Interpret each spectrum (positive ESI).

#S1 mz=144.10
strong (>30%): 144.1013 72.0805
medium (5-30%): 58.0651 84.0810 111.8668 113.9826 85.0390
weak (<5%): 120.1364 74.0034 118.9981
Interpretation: Fragments with one fitting formula: 72.0805 C4H10N+, 58.0651 C3H8N+. RT 1.6 min.

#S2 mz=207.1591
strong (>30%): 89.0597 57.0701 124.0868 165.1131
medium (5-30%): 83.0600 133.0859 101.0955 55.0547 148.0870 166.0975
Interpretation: Fragments with one fitting formula: 165.1131 C8H13N4+, 148.0870 C8H10N3+, 133.0859 C6H13O3+, 124.0868 C6H10N3+, 89.0597 C4H9O2+, 83.0600 C4H7N2+, 57.0701 C4H9+. RT 1.6 min.

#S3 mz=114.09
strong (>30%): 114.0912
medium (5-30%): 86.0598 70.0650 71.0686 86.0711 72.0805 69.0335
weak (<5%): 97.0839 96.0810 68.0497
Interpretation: Fragments with one fitting formula: 96.0810 C6H10N+, 86.0711 C3H8N3+, 86.0598 C4H8NO+, 72.0805 C4H10N+, 70.0650 C4H8N+, 69.0335 C4H5O+, 68.0497 C4H6N+. RT 1.6 min.

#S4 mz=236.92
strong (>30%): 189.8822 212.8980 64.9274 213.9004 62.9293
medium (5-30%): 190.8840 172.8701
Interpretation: Reads as inorganic or metal-containing ion. Estimated probability 0.80. RT 1.7 min.

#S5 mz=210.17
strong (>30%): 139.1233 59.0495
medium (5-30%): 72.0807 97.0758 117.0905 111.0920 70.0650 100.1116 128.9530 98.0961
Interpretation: Fragments with one fitting formula: 139.1233 C8H15N2+, 111.0920 C6H11N2+, 97.0758 C5H9N2+. RT 1.7 min.

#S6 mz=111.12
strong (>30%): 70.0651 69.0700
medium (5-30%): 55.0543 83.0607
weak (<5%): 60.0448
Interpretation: No confident match or formula. RT 1.8 min.

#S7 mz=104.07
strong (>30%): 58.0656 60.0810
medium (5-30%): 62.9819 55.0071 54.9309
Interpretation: Fragments with one fitting formula: 60.0810 C3H10N+, 58.0656 C3H8N+. RT 1.8 min.

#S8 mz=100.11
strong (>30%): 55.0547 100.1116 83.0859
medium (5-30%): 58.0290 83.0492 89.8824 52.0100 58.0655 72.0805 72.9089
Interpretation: Fragments with one fitting formula: 72.0805 C4H10N+. RT 1.8 min.

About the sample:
Organism or sample type: Homo sapiens
Instrument: Q Exactive
Study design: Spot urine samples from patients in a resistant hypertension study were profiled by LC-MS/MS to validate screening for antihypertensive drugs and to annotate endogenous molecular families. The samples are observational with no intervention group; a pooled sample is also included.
Sample: material: urine; smoking: ExSmoker; clinical group: resistant hypertension patients; method: pHILIC, Q Exactive, positive mode MS/MS; extract: chloroform/methanol/water (1:3:1)
Title: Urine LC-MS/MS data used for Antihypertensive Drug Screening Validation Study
